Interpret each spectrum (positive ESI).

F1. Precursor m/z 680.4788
439.204 6 C26H32O4P+
495.266 20 C30H40O4P+
551.329 29 C34H48O4P+
607.391 44 C38H56O4P+ (C4H11N lost)
663.453 100 C42H64O4P+ (NH3 lost)
680.480 14 precursor
Assignment: Likely Tris(2,4-di-tert-butylphenyl)phosphate, CC(C)(C)c1ccc(OP(=O)(Oc2ccc(C(C)(C)C)cc2C(C)(C)C)Oc2ccc(C(C)(C)C)cc2C(C)(C)C)c(C(C)(C)C)c1 (C42H63O4P, [M+NH4]+). Confidence 0.73. Retention 7.6 min.
Ranked candidates for C42H63O4P [M+NH4]+: 73% Tris(2,4-di-tert-butylphenyl)phosphate, CC(C)(C)c1ccc(OP(=O)(Oc2ccc(C(C)(C)C)cc2C(C)(C)C)Oc2ccc(C(C)(C)C)cc2C(C)(C)C)c(C(C)(C)C)c1; 4% tris(3,5-ditert-butylphenyl) phosphate, CC(C)(C)c1cc(OP(=O)(Oc2cc(C(C)(C)C)cc(C(C)(C)C)c2)Oc2cc(C(C)(C)C)cc(C(C)(C)C)c2)cc(C(C)(C)C)c1; 23% other

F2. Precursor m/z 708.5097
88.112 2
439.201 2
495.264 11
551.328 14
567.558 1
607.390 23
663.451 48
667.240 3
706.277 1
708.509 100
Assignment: Losses from the precursor: C2H7N to 663.451. Ranked ion formulas (unconfirmed): C37H76NO7P2+ 0.58. The first would be C37H75NO7P2 as [M+H]+. If C37H76NO7P2+: fragment formulas: 663.451 C35H69O7P2+, 607.390 C31H61O7P2+, 551.328 C27H53O7P2+, 495.264 C23H45O7P2+, 439.201 C19H37O7P2+, 88.112 C5H14N+. Retention 7.7 min.

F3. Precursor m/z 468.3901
57.073 2
88.110 2
89.061 7
133.086 13
177.111 10
221.135 2
239.140 1
283.174 64 C12H27O7+
451.367 19
466.882 2
468.387 100 precursor
Assignment: Ion C24H54NO7+, likely [M+NH4]+ of C24H50O7; structure open. A better scan would help confirm this. Confidence 0.90. Retention 7.7 min.
Ranked candidates for C24H50O7 [M+NH4]+: 28% Hexaethylene glycol monododecyl ether, CCCCCCCCCCCCOCCOCCOCCOCCOCCOCCO; 6% CCCCCCCCCCC(C)OCCOCCOCCOCCOCCOCCO (in silico); 66% other

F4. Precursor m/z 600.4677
89.062 2
133.085 7 C6H13O3+
177.111 3
300.263 2
327.197 2
327.290 2 C20H39O3+
340.294 2
341.292 2
371.228 3 C16H35O9+
383.315 28
411.344 5
415.254 25 C18H39O10+
439.377 20 C27H51O4+
564.503 2
565.512 12
583.443 5 C30H63O10+ (NH3 lost)
583.510 2
600.469 100 precursor
Assignment: Composition C30H66NO10+; not identified further. Confidence 0.94. Retention 7.7 min.

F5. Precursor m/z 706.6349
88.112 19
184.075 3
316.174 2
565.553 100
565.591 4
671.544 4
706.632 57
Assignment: Small ions: 88.112 C5H14N+. Ranked ion formulas (unconfirmed): C44H84NO5+ 0.74. Retention 7.7 min.

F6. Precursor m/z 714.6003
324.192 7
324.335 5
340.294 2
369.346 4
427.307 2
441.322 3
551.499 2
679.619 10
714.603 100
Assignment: Best ion formula, uncertain: C43H81NNaO5+. Another ion of the same compound would help confirm this. Retention 7.7 min.

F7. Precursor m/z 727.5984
59.061 12 C2H7N2+
414.265 11 C25H36NO4+
642.488 6
709.569 7
727.594 100 precursor
Assignment: Best ion formula, uncertain: C45H79N2O5+. Another ion of the same compound would help confirm this. Confidence 0.89. Retention 7.7 min.

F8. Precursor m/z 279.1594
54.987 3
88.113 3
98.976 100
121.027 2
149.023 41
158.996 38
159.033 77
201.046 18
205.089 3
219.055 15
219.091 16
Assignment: Likely calcium adduct ion: CaC10H27N2O4+. Confidence 0.73. Retention 7.7 min.

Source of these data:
Organism or sample type: Rattus norvegicus
Run details: material: plasma; method: RP LC-QTOF; time: 106 week of age; sex: Female; strain: low responder to training (LRT); treatment: untrained control
Study: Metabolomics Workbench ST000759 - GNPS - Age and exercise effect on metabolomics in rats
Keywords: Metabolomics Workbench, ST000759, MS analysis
